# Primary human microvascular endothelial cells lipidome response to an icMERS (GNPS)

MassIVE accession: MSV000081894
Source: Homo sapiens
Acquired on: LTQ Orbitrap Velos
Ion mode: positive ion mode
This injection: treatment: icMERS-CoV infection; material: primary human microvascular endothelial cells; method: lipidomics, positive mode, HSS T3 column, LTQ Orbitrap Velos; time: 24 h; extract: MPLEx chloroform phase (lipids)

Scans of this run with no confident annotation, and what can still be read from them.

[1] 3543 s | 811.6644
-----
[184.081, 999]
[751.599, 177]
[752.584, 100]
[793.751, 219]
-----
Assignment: Tentative composition C47H92N2O6P+. A better scan would help confirm this.

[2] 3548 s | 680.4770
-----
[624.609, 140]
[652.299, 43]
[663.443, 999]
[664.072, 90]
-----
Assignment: Tentative composition C42H67NO4P+. Another ion of the same compound would help confirm this.

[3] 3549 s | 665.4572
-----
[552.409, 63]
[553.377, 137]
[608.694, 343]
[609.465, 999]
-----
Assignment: Ion formula C42H64O4P+; adduct and structure open. The selected precursor is its M+2 isotope peak.

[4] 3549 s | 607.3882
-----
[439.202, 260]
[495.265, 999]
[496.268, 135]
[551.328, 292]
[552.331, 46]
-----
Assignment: Precursor loses C4H8 to 551.328. Fragments: 551.328 C34H48O4P+, 495.265 C30H40O4P+, 439.202 C26H32O4P+. C38H56O4P+; most likely C38H55O4P as [M+H]+. No structure assigned. Likely class: Organic phosphoric acids and derivatives.
Possible structures for C38H55O4P [M+H]+ (probability): CC(C)(C)c1ccc(OP(=O)(Oc2ccc(C(C)(C)C)cc2C(C)(C)C)Oc2ccc(C(C)(C)C)cc2C(C)(C)C)cc1 (in silico), p=20%; other, p=80%

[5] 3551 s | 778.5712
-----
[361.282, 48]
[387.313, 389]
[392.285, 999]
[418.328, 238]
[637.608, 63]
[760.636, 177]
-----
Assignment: Ion formula C45H81NO7P+; adduct and structure open. A better scan would help confirm this.

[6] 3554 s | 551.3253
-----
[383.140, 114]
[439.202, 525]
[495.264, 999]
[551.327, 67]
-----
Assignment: Precursor loses C4H8 to 495.264. C34H48O4P+; most likely C34H47O4P as [M+H]+. No structure assigned.
Possible structures for C34H47O4P [M+H]+ (probability): bis(2,4-ditert-butylphenyl) phenyl phosphate, CC(C)(C)c1ccc(OP(=O)(Oc2ccccc2)Oc2ccc(C(C)(C)C)cc2C(C)(C)C)c(C(C)(C)C)c1, p=28%; CC(C)(C)c1ccc(OP(=O)(Oc2ccc(C(C)(C)C)cc2)Oc2ccc(C(C)(C)C)cc2C(C)(C)C)cc1 (in silico), p=3%; other, p=69%

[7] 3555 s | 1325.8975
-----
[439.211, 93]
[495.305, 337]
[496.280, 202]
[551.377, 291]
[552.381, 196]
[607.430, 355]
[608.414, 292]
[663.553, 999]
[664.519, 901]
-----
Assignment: Tentative composition C84H127O8P2+. Another ion of the same compound would help confirm this. Some main peaks are unassigned, so the spectrum may be mixed.

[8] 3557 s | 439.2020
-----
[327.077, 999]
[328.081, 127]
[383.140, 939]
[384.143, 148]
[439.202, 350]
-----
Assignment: Precursor loses C4H8 to 383.140. Fragments: 383.140 C22H24O4P+, 327.077 C18H16O4P+. C26H32O4P+; most likely C26H31O4P as [M+H]+. No structure assigned.
Possible structures for C26H31O4P [M+H]+ (probability): bis(4-tert-butylphenyl) phenyl phosphate, CC(C)(C)c1ccc(OP(=O)(Oc2ccccc2)Oc2ccc(C(C)(C)C)cc2)cc1, p=30%; bis(2-tert-butylphenyl) phenyl phosphate, CC(C)(C)c1ccccc1OP(=O)(Oc1ccccc1)Oc1ccccc1C(C)(C)C, p=12%; (2,4-ditert-butylphenyl) diphenyl phosphate, CC(C)(C)c1ccc(OP(=O)(Oc2ccccc2)Oc2ccccc2)c(C(C)(C)C)c1, p=3%; other, p=55%

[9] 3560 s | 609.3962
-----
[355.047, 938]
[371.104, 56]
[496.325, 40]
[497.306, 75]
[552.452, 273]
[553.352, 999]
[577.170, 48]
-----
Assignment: Tentative composition C38H56O4P+. The selected precursor is its M+2 isotope peak.

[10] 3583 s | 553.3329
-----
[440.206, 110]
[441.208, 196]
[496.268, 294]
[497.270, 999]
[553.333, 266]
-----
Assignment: Precursor loses C4H8 to 497.270. Formula candidates: C28H50NaO9+ (55% of fragment height).

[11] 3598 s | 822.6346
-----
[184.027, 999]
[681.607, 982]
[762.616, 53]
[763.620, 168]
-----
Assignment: C48H89NO7P+; most likely C48H88NO7P as [M+H]+. No structure assigned. A better scan would help confirm this.

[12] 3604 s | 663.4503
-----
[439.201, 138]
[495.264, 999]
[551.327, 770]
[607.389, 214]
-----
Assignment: Precursor loses C4H8 to 607.389. Peaks explained: 607.389 C38H56O4P+, 551.327 C34H48O4P+, 495.264 C30H40O4P+, 439.201 C26H32O4P+. Likely Tris(2,4-di-tert-butylphenyl)phosphate, CC(C)(C)c1ccc(OP(=O)(Oc2ccc(C(C)(C)C)cc2C(C)(C)C)Oc2ccc(C(C)(C)C)cc2C(C)(C)C)c(C(C)(C)C)c1 or a close isomer (C42H63O4P, [M+H]+). Likely class: Organic phosphoric acids and derivatives.
Possible structures for C42H63O4P [M+H]+ (probability): Tris(2,4-di-tert-butylphenyl)phosphate, CC(C)(C)c1ccc(OP(=O)(Oc2ccc(C(C)(C)C)cc2C(C)(C)C)Oc2ccc(C(C)(C)C)cc2C(C)(C)C)c(C(C)(C)C)c1, p=40%; tris(3,5-ditert-butylphenyl) phosphate, CC(C)(C)c1cc(OP(=O)(Oc2cc(C(C)(C)C)cc(C(C)(C)C)c2)Oc2cc(C(C)(C)C)cc(C(C)(C)C)c2)cc(C(C)(C)C)c1, p=4%; other, p=56%

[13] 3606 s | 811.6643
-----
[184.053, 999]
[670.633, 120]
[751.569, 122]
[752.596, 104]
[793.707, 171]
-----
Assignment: Ion formula C47H92N2O6P+; adduct and structure open. A better scan would help confirm this.

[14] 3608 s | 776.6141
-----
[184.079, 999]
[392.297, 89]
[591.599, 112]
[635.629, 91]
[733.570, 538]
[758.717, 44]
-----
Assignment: Tentative composition C43H87NO8P+. A better scan would help confirm this. Some main peaks are unassigned, so the spectrum may be mixed.

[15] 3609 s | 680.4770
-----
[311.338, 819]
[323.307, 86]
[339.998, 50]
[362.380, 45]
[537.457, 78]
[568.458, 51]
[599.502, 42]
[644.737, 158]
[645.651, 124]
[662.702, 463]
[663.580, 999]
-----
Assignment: Tentative composition C42H67NO4P+. Another ion of the same compound would help confirm this. Some main peaks are unassigned, so the spectrum may be mixed.

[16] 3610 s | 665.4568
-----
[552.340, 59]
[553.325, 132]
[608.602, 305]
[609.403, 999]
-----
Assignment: [M+H]+ of C42H63O4P; best candidate, uncertain: Tris(2,4-di-tert-butylphenyl)phosphate, CC(C)(C)c1ccc(OP(=O)(Oc2ccc(C(C)(C)C)cc2C(C)(C)C)Oc2ccc(C(C)(C)C)cc2C(C)(C)C)c(C(C)(C)C)c1. The selected precursor is its M+2 isotope peak.

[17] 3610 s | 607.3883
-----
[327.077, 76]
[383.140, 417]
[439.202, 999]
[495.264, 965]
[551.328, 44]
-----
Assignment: Assigned ions: 495.264 C30H40O4P+, 439.202 C26H32O4P+, 383.140 C22H24O4P+. C38H56O4P+; most likely C38H55O4P as [M+H]+. No structure assigned. Likely class: Organic phosphoric acids and derivatives.
Possible structures for C38H55O4P [M+H]+ (probability): CC(C)(C)c1ccc(OP(=O)(Oc2ccc(C(C)(C)C)cc2C(C)(C)C)Oc2ccc(C(C)(C)C)cc2C(C)(C)C)cc1 (in silico), p=16%; (2-tert-butylphenyl) bis(2,4-ditert-butylphenyl) phosphate, CC(C)(C)c1ccc(OP(=O)(Oc2ccccc2C(C)(C)C)Oc2ccc(C(C)(C)C)cc2C(C)(C)C)c(C(C)(C)C)c1, p=4%; other, p=80%

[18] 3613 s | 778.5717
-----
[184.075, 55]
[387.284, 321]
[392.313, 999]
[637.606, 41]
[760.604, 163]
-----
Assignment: Ion formula C45H81NO7P+; adduct and structure open. A better scan would help confirm this.

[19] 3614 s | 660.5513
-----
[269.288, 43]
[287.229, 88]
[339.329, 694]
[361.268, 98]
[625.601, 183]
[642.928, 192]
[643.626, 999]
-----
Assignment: Tentative composition C41H74NO5+. A better scan would help confirm this. Some main peaks are unassigned, so the spectrum may be mixed.

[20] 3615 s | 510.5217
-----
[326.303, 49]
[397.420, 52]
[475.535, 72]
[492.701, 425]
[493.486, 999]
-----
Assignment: Tentative composition C33H68NO2+.

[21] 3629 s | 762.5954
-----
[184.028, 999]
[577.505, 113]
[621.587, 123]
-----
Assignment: A weak lead: PC 34:0, C42H84NO8P, [M+H]+. A better scan would help confirm this.

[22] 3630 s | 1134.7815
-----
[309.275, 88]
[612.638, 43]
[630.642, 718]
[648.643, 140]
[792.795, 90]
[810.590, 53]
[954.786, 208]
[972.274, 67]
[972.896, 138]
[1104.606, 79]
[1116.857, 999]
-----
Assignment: Tentative composition C60H112NO18+. A better scan would help confirm this.
